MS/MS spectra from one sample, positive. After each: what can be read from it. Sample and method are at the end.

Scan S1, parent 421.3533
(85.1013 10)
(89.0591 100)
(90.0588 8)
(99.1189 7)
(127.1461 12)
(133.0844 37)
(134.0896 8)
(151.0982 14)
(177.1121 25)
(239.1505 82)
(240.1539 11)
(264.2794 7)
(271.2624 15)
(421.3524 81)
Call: The ion is C23H49O6+. This scan alone may not settle the call. Retention time: 7.0 min.

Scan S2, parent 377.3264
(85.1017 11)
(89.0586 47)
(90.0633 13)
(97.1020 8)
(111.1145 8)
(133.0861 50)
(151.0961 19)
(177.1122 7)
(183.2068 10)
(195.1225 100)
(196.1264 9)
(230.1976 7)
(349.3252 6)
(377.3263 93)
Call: C21H45O5+; most likely C21H44O5 as [M+H]+. No structure assigned. This scan alone may not settle the call. Retention time: 7.0 min.
Ranked candidates for C21H44O5 [M+H]+: 2-[2-[2-(2-tridecoxyethoxy)ethoxy]ethoxy]ethanol, CCCCCCCCCCCCCOCCOCCOCCOCCO, p=0.24 | none of these, p=0.76
Peak formulas, by exact mass: 85.1017: C6H13+ | 97.1020: C7H13+ | 151.0961: C6H15O4+ | 195.1225: C8H19O5+ | 377.3263: C21H45O5+ (precursor)

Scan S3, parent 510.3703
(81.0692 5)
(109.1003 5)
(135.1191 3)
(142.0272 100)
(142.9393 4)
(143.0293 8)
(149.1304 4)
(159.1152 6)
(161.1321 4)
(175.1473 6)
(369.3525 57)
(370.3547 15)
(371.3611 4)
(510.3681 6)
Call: Tentatively CC(C)CCCC(C)C1CCC2C3CC=C4CC(OP(=O)(O)OCCN)CCC4(C)C3CCC12C or a related isomer (C29H52NO4P, [M+H]+). This scan alone may not settle the call. Retention time: 7.0 min.
Ranked candidates: CC(C)CCCC(C)C1CCC2C3CC=C4CC(OP(=O)(O)OCCN)CCC4(C)C3CCC12C as [M+H]+, p=0.37 | CC(C)CCCC(C)C1CCC2C3CC=C4CC(OP5(=O)OCCO5)CCC4(C)C3CCC12C as [M+NH4]+, p=0.04 | none of these, p=0.59
Peak formulas, by exact mass: 81.0692: C6H9+ | 109.1003: C8H13+ | 142.0272: C2H9NO4P+ | 161.1321: C12H17+ | 369.3525: C27H45+

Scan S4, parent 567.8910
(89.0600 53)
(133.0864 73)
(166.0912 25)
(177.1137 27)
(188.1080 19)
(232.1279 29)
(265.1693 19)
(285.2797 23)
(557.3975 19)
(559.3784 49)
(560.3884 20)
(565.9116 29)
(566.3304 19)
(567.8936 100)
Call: By mass alone: 133.0864 C6H13O3+, 89.0600 C4H9O2+. Commonly read as 133.0864 (polyethylene glycol unit), 89.0600 (polyethylene glycol unit), though other structures fit. No formula scored well. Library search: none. Retention time: 7.0 min.

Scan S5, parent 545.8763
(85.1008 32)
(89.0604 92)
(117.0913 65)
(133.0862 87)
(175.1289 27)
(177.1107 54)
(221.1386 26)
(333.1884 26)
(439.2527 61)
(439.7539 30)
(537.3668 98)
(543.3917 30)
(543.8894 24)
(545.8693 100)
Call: By mass alone: 133.0862 C6H13O3+, 117.0913 C6H13O2+. Commonly read as 133.0862 (polyethylene glycol unit), though other structures fit. No formula scored well. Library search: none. Retention time: 7.0 min.

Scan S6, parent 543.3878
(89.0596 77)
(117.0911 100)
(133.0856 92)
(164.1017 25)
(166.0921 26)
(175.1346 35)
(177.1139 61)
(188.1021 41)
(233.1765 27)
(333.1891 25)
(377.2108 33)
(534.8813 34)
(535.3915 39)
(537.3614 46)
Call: Tentative composition C30H55O8+. This scan alone may not settle the call. Some main peaks are unassigned, so the spectrum may be mixed. Retention time: 7.0 min.

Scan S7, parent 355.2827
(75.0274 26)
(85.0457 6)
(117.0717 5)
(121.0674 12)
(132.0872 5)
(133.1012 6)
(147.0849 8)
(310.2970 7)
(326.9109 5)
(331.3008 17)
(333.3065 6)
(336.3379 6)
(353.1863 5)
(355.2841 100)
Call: The ion is C19H40NaO4+. Another ion of the same compound would help confirm this. Retention time: 7.0 min.

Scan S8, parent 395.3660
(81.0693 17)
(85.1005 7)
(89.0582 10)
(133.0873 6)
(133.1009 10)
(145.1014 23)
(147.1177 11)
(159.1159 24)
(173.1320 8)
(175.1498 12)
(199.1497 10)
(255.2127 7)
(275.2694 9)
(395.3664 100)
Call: Tentative composition C29H47+. This scan alone may not settle the call. Retention time: 7.1 min.

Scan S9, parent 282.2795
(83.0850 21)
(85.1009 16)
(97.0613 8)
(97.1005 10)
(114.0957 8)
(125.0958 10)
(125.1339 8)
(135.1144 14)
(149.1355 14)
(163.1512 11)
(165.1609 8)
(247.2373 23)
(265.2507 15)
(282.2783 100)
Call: The ion is C18H36NO+. Retention time: 7.2 min.

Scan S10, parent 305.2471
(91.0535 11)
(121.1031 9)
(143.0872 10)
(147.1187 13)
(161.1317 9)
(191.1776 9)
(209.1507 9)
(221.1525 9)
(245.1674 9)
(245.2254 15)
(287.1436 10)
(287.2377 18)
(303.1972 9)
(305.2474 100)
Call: Tentative composition C20H33O2+. Retention time: 7.2 min.

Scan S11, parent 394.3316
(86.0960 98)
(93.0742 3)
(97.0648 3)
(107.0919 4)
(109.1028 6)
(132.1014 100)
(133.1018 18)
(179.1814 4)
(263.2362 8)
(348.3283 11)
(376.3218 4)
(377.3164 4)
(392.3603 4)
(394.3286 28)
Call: A weak lead: FA 18:2 amide of leucine, C24H43NO3, [M+H]+. Retention time: 7.3 min.
Peak formulas, by exact mass: 86.0960: C5H12N+ | 132.1014: C6H14NO2+ | 376.3218: C24H42NO2+ (H2O lost) | 394.3286: C24H44NO3+ (precursor)

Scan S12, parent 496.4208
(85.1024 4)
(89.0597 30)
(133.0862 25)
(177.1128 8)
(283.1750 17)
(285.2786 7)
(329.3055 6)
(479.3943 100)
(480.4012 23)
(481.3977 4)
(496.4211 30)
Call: Tentatively 3,6,9,12,15,18-Hexaoxadotriacontan-1-ol, CCCCCCCCCCCCCCOCCOCCOCCOCCOCCOCCO or a related isomer (C26H54O7, [M+NH4]+). Retention time: 7.3 min.
Ranked candidates for C26H54O7 [M+NH4]+: 3,6,9,12,15,18-Hexaoxadotriacontan-1-ol, CCCCCCCCCCCCCCOCCOCCOCCOCCOCCOCCO, p=0.67 | none of these, p=0.33
Peak formulas, by exact mass: 283.1750: C12H27O7+ | 479.3943: C26H55O7+ (NH3 lost) | 496.4211: C26H58NO7+ (precursor)

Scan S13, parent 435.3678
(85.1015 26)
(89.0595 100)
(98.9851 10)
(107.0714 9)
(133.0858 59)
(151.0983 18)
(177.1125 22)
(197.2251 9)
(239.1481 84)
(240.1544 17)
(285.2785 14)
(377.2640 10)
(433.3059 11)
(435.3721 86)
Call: By mass alone: 151.0983 C7H11N4+, 133.0858 C6H13O3+, 89.0595 C4H9O2+, 85.1015 C6H13+. Commonly read as 133.0858 (polyethylene glycol unit), 89.0595 (polyethylene glycol unit), though other structures fit. No formula scored well. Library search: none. Retention time: 7.3 min.

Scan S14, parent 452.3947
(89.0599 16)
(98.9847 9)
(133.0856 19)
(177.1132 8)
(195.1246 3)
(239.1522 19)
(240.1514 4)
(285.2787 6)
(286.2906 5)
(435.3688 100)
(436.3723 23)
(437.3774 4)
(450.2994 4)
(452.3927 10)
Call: Tentatively CCCCCCCCCCCCCCOCCOCCOCCOCCOCCO or a related isomer (C24H50O6, [M+NH4]+). Class: Organooxygen compounds. Retention time: 7.3 min.
Ranked candidates for C24H50O6 [M+NH4]+: CCCCCCCCCCCCCCOCCOCCOCCOCCOCCO, p=0.64 | none of these, p=0.36
Peak formulas, by exact mass: 435.3688: C24H51O6+ (NH3 lost) | 452.3927: C24H54NO6+ (precursor)

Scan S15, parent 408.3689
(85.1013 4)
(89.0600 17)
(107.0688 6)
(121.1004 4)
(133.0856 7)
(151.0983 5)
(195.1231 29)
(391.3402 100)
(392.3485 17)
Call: The ion is C22H50NO5+. This scan alone may not settle the call. Retention time: 7.3 min.

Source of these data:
Organism or sample type: Homo sapiens
Acquired on: maXis impact HD
Preparation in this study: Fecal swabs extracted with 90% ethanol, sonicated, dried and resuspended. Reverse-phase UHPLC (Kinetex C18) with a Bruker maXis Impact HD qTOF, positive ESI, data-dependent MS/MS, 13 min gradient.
Material: stool (fecal swab)
Extract: 90% ethanol-water
Method: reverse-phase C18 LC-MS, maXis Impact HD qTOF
Study: American Gut Phase 1 - Metabolomics
